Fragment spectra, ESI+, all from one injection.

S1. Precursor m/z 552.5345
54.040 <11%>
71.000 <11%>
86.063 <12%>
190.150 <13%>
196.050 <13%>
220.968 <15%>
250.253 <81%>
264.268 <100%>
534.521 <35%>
A weak lead: Cer 35:1;O2, C35H69NO3, [M+H]+.
Fragment ions: 250.253 C17H32N+; 264.268 C18H34N+; 534.521 C35H68NO2+ loss of H2O

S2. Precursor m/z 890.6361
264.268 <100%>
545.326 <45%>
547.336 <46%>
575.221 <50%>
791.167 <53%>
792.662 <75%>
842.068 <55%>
Tentative composition C48H92NO11S+.

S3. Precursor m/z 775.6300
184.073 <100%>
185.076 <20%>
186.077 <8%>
Likely the lipid SM 38:1;O3 (C43H88N2O7P, [M]+).
Fragment ions: 184.073 C5H15NO4P+

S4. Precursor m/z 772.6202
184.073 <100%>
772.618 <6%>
Ion C44H87NO7P+, likely [M+H]+ of C44H86NO7P; structure open. Likely class: Glycerophospholipids.
Fragment ions: 184.073 C5H15NO4P+; 772.618 precursor

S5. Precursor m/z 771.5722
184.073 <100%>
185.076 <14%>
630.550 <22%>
Composition C43H81NO8P+; not identified further. The selected precursor is its M+1 isotope peak.

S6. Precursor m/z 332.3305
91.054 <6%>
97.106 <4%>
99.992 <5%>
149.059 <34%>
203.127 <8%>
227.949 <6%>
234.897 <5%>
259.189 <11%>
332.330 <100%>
Tentative composition C23H42N+.

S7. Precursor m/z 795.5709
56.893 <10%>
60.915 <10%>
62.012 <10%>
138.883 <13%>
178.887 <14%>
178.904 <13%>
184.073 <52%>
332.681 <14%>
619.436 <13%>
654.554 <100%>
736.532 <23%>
Composition C45H81NO8P+; not identified further. The selected precursor is its M+1 isotope peak.

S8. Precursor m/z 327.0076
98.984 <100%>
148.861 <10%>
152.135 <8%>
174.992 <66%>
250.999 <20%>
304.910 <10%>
Tentative composition C9H19Cl3O4P+.

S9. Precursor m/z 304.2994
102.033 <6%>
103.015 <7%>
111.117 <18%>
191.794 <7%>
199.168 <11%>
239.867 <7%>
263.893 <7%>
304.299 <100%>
Tentative composition C21H38N+.

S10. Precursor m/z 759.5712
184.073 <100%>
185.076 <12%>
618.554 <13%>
Composition C42H81NO8P+; not identified further. The selected precursor is its M+1 isotope peak.

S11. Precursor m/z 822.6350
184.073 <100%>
Ion C48H89NO7P+, likely [M+H]+ of C48H88NO7P; structure open.
Fragment ions: 184.073 C5H15NO4P+

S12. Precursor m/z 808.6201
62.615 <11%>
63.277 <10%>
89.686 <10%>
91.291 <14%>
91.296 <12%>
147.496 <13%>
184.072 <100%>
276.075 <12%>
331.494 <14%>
Tentative composition C47H87NO7P+. This ion alone may not settle the call.
Fragment ions: 184.072 C5H15NO4P+; 276.075 C11H17O6P+•

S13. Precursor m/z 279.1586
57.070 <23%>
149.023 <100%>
Tentatively Dibutyl phthalate, CCCCOC(=O)c1ccccc1C(=O)OCCCC or a related isomer (C16H22O4, [M+H]+). Likely class: Benzene and substituted derivatives.
Fragment ions: 57.070 C4H9+; 149.023 C8H5O3+
Structure candidates for C16H22O4 [M+H]+, most likely first: Dibutyl phthalate, CCCCOC(=O)c1ccccc1C(=O)OCCCC: 52%; Diisobutyl phthalate, CC(C)COC(=O)c1ccccc1C(=O)OCC(C)C: 12%; none of these: 36%

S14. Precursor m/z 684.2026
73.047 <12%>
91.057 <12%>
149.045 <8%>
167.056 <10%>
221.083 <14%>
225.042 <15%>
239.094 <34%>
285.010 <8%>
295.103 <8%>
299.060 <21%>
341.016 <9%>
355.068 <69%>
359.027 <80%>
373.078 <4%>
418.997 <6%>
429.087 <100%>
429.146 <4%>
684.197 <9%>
Reads as siloxane background ion.

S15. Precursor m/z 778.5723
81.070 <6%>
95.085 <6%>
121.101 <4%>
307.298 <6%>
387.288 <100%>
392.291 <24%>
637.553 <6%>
A weak lead: PE O-40:6, C45H80NO7P, [M+H]+.
Fragment ions: 81.070 C6H9+; 95.085 C7H11+; 121.101 C9H13+; 307.298 C21H39O+; 387.288 C25H39O3+; 392.291 C20H43NO4P+; 637.553 C43H73O3+

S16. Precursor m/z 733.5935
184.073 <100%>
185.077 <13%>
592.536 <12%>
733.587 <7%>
Lipid PC O-33:1 (C41H82NO7P, [M+H]+); chains and positions are not fixed. The selected precursor is its M+1 isotope peak.

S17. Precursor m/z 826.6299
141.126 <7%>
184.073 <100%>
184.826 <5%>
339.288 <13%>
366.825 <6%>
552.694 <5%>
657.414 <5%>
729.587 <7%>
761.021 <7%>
Tentative composition C47H89NO8P+.
Fragment ions: 141.126 C9H17O+; 184.073 C5H15NO4P+; 339.288 C21H39O3+

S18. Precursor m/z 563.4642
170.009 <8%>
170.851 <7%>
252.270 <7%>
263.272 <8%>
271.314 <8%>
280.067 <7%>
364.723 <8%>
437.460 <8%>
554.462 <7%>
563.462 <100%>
Composition C33H64NaO5+; not identified further. This ion alone may not settle the call.

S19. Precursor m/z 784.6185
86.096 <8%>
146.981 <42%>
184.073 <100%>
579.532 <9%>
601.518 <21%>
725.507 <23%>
Ion C45H87NO7P+, likely [M+H]+ of C45H86NO7P; structure open.
Fragment ions: 86.096 C5H12N+; 184.073 C5H15NO4P+; 579.532 C37H71O4+; 601.518 C39H69O4+

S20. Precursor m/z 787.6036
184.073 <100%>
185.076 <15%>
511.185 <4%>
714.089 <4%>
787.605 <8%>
Composition C44H85NO8P+; not identified further. The selected precursor is its M+1 isotope peak.

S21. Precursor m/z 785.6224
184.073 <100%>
Tentative composition C45H87NO7P+.

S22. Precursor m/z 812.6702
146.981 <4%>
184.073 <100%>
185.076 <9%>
Likely the lipid SM 42:3;O2 (C47H91N2O6P, [M+H]+). The selected precursor is its M+1 isotope peak.

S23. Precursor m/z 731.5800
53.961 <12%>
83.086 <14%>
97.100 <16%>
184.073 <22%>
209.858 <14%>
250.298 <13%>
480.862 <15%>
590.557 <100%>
Losses from the precursor: C2H8NO4P to 590.557.

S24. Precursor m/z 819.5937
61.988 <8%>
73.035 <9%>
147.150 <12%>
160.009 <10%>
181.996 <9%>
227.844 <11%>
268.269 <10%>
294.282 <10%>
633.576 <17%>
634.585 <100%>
Likely the lipid PS 38:1 (C44H84NO10P, [M+H]+). The selected precursor is its M+1 isotope peak.

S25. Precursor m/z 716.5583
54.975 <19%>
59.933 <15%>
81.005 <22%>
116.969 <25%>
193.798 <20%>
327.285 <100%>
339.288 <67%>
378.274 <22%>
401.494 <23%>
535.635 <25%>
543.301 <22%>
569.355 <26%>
Tentative composition C40H79NO7P+. Some main peaks are unassigned, so the spectrum may be mixed.

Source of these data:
Sample origin: Homo sapiens
MS platform: Thermo Q Exactive Orbitrap
Material: prostate cancer cells
Extract: butanol-methanol 1:1
Strain: CWR22res
Genotype: empty vector control
Sample metadata: condition: CWR22res_EV; chromatography: Reversed phase; Acquity CSH C18 (100 x 2.1mm, 1.7um)
Project: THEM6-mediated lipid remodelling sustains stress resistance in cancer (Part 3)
